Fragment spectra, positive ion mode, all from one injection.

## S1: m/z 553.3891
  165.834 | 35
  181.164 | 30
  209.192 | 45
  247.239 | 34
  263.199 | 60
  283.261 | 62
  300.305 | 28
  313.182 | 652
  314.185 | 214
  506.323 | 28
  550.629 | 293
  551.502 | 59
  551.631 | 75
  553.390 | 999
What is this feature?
Tentative composition C30H58NaO5S+. tR 8.0 min.
Possible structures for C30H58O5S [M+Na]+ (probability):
Didodecyl 3,3'-sulphinylbispropionate, CCCCCCCCCCCCOC(=O)CC[S+]([O-])CCC(=O)OCCCCCCCCCCCC: 12%
something else: 88%
Peak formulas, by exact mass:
m/z 263.199 C15H28NaO2+
m/z 553.390 C30H58NaO5S+ (precursor)

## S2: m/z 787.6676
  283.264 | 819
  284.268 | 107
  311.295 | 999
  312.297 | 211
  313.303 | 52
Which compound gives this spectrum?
[M+H]+ of C46H90O9; a weak lead is CCCCCCCCCCCCCCCCCC(=O)OCCOCCOCCOCCOCCOCCOC(=O)CCCCCCCCCCCCCCC or something close to it. tR 8.1 min.
Possible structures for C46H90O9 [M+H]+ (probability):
CCCCCCCCCCCCCCCCCC(=O)OCCOCCOCCOCCOCCOCCOC(=O)CCCCCCCCCCCCCCC: 65%
something else: 35%
Peak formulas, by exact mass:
m/z 283.264 C18H35O2+
m/z 311.295 C20H39O2+

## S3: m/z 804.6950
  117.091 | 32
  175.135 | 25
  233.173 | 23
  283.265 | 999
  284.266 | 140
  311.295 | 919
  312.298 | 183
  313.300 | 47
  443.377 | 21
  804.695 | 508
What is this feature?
Likely CCCCCCCCCCCCCCCCCC(=O)OCCOCCOCCOCCOCCOCCOC(=O)CCCCCCCCCCCCCCC or a close isomer (C46H90O9, [M+NH4]+). tR 8.1 min.
Possible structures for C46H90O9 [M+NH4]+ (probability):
CCCCCCCCCCCCCCCCCC(=O)OCCOCCOCCOCCOCCOCCOC(=O)CCCCCCCCCCCCCCC: 73%
something else: 27%
Peak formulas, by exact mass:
m/z 283.265 C18H35O2+
m/z 311.295 C20H39O2+
m/z 804.695 C46H94NO9+ (precursor)

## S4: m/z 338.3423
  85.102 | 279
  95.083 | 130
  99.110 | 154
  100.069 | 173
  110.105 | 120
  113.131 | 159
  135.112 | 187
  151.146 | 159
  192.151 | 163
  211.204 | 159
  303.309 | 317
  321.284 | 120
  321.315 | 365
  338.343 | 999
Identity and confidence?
Ion formula C22H44NO+; adduct and structure open. tR 8.5 min.

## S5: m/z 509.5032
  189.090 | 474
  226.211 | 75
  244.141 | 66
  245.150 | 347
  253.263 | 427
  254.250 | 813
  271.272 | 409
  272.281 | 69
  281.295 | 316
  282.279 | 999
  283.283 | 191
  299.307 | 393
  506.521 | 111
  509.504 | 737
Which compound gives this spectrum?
Ion formula C32H65N2O2+; adduct and structure open. This scan alone may not settle the call. tR 8.7 min.

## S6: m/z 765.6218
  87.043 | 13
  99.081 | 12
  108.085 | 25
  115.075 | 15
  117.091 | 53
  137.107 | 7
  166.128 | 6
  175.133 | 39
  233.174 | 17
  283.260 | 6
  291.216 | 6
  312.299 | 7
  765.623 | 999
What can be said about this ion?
[M+Na]+ of C44H86O8; a weak lead is CCCCCCCCCCCCCCCCCC(=O)OCCOCCOCCOCCOCCOC(=O)CCCCCCCCCCCCCCC or something close to it. This ion alone may not settle the call. tR 8.8 min.
Peak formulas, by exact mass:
m/z 115.075 C6H11O2+
m/z 117.091 C6H13O2+
m/z 175.133 C9H19O3+
m/z 233.174 C12H25O4+
m/z 291.216 C15H31O5+
m/z 765.623 C44H86NaO8+ (precursor)

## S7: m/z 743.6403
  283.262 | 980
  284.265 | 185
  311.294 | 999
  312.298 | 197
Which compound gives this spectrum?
Tentative composition C44H87O8+. tR 8.8 min.
Possible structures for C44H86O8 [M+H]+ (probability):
CCCCCCCCCCCCCCCCCC(=O)OCCOCCOCCOCCOCCOC(=O)CCCCCCCCCCCCCCC: 45%
something else: 55%
Peak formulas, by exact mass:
m/z 283.262 C18H35O2+
m/z 311.294 C20H39O2+

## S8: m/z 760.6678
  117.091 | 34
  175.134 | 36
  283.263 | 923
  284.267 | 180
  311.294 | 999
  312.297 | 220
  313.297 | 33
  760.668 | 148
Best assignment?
[M+NH4]+ of C44H86O8; a weak lead is CCCCCCCCCCCCCCCCCC(=O)OCCOCCOCCOCCOCCOC(=O)CCCCCCCCCCCCCCC or something close to it. Class: Glycerolipids. tR 8.9 min.
Possible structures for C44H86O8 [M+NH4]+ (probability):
CCCCCCCCCCCCCCCCCC(=O)OCCOCCOCCOCCOCCOC(=O)CCCCCCCCCCCCCCC: 68%
something else: 32%
Peak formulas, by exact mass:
m/z 283.263 C18H35O2+
m/z 311.294 C20H39O2+
m/z 760.668 C44H90NO8+ (precursor)

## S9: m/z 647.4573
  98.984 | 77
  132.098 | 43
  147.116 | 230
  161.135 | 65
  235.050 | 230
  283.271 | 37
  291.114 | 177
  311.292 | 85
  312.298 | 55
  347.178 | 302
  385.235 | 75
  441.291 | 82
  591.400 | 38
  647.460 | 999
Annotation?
Tentative composition C42H64O3P+. This scan alone may not settle the call. tR 8.9 min.
Possible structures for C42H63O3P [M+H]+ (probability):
Irgafos 168, CC(C)(C)c1ccc(OP(Oc2ccc(C(C)(C)C)cc2C(C)(C)C)Oc2ccc(C(C)(C)C)cc2C(C)(C)C)c(C(C)(C)C)c1: 31%
something else: 69%
Peak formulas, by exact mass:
m/z 147.116 C11H15+
m/z 291.114 C16H20O3P+
m/z 591.400 C38H56O3P+
m/z 647.460 C42H64O3P+ (precursor)

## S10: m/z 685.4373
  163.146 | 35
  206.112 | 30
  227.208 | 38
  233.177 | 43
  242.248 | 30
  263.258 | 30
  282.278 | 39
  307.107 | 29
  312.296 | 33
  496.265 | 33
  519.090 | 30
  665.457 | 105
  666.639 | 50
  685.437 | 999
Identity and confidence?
Tentative composition C42H63NaO4P+. This ion alone may not settle the call. tR 9.3 min.

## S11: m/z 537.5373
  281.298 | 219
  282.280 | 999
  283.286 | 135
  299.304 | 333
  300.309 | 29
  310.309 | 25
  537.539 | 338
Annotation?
[M+H]+ of C34H68N2O2; a weak lead is N-[2-(hexadecanoylamino)ethyl]hexadecanamide, CCCCCCCCCCCCCCCC(=O)NCCNC(=O)CCCCCCCCCCCCCCC or something close to it. Class: Fatty Acyls. tR 9.3 min.
Possible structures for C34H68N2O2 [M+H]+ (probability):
N-[2-(hexadecanoylamino)ethyl]hexadecanamide, CCCCCCCCCCCCCCCC(=O)NCCNC(=O)CCCCCCCCCCCCCCC: 67%
something else: 33%
Peak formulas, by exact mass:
m/z 282.280 C18H36NO+
m/z 299.304 C18H39N2O+
m/z 537.539 C34H69N2O2+ (precursor)

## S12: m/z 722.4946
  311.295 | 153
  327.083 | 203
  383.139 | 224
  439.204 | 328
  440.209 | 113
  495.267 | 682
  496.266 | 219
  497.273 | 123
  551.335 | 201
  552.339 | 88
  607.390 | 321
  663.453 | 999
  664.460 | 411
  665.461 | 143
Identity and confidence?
Tentative composition C44H69NO5P+. tR 9.3 min.
Peak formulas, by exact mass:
m/z 311.295 C20H39O2+
m/z 383.139 C22H24O4P+
m/z 439.204 C26H32O4P+
m/z 495.267 C30H40O4P+
m/z 607.390 C38H56O4P+
m/z 663.453 C42H64O4P+
m/z 664.460 C42H65O4P+•

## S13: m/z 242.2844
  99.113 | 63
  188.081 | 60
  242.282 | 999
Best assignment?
Ion formula C16H36N+; adduct and structure open. This scan alone may not settle the call. tR 10.0 min.

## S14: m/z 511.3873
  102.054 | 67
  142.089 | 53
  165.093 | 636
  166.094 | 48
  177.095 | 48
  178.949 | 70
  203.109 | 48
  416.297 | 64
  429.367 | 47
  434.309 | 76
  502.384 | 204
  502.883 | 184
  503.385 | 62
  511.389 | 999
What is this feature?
No annotation. tR 10.1 min.

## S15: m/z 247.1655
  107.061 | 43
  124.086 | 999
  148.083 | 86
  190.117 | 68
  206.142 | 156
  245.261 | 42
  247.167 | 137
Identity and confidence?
Tentative composition C12H19N6+. This scan alone may not settle the call. tR 10.1 min.
Peak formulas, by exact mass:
m/z 107.061 C6H7N2+
m/z 124.086 C6H10N3+
m/z 247.167 C12H19N6+ (precursor)

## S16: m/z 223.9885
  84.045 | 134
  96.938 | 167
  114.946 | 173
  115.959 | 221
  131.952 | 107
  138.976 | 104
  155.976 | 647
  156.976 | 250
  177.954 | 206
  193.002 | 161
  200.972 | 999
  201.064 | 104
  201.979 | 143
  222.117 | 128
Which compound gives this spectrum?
Reads as inorganic or metal-containing ion. This scan alone may not settle the call. tR 10.2 min.

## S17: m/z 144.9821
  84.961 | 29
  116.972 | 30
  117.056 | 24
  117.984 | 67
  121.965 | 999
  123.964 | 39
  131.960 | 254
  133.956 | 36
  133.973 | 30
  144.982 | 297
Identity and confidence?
Reads as inorganic or metal-containing ion. tR 10.2 min.

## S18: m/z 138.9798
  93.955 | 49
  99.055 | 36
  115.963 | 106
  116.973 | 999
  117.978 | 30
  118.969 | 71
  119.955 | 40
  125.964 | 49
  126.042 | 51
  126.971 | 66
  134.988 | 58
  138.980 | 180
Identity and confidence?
Reads as inorganic or metal-containing ion. tR 10.2 min.

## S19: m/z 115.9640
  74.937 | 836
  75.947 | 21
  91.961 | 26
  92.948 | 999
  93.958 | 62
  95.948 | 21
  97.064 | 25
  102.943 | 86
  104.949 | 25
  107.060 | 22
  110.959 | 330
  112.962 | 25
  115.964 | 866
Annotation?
Reads as inorganic or metal-containing ion. tR 10.2 min.

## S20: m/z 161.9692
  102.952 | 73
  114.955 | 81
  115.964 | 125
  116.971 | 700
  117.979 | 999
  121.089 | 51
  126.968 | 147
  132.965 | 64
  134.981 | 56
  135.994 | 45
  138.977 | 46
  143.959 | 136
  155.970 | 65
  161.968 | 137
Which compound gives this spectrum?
Reads as inorganic or metal-containing ion. tR 10.2 min.

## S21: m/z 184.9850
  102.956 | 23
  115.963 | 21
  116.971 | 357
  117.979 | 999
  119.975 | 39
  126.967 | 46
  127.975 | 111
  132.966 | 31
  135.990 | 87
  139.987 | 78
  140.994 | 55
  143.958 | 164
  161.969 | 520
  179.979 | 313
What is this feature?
Reads as inorganic or metal-containing ion. tR 10.3 min.

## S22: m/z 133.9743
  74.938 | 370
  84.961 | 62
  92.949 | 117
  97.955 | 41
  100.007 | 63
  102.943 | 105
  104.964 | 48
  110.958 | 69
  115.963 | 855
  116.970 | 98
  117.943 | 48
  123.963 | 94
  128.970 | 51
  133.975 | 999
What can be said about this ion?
Reads as inorganic or metal-containing ion. tR 10.3 min.

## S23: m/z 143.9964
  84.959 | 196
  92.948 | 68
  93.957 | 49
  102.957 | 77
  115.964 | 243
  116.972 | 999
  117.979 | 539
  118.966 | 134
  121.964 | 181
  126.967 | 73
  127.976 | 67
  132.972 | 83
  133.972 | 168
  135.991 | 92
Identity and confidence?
Reads as inorganic or metal-containing ion. tR 10.3 min.

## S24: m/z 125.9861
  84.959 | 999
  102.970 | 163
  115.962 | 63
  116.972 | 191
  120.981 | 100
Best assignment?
Reads as inorganic or metal-containing ion. tR 10.3 min.

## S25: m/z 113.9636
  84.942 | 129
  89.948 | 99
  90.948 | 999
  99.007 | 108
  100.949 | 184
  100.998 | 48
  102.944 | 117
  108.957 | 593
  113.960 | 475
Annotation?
Reads as inorganic or metal-containing ion. tR 10.3 min.

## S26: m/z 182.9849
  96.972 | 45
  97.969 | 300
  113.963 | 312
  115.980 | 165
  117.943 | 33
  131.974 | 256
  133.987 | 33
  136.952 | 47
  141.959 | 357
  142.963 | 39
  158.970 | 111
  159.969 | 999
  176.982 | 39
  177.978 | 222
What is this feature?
Reads as inorganic or metal-containing ion. tR 10.3 min.

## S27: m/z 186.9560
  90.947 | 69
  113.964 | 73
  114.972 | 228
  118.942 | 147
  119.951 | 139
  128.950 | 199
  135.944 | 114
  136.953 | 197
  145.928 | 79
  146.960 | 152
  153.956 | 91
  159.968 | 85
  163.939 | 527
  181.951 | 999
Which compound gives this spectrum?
Reads as inorganic or metal-containing ion. tR 10.4 min.

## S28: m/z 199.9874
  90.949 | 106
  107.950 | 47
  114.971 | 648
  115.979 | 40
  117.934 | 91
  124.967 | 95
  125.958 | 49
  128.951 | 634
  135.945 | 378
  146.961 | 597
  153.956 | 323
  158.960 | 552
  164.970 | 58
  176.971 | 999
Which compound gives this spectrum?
Reads as inorganic or metal-containing ion. tR 10.4 min.

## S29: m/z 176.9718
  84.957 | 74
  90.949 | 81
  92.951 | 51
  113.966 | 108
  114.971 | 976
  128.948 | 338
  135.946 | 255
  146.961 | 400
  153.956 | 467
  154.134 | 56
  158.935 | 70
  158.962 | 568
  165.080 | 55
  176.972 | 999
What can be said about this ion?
Reads as inorganic or metal-containing ion. tR 10.4 min.

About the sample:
MS platform: maXis
Run type: blank
Method: RP C18 LC-MS/MS positive, maXis qTOF
Project: AMG 500 antibiotics 09222016
Accession: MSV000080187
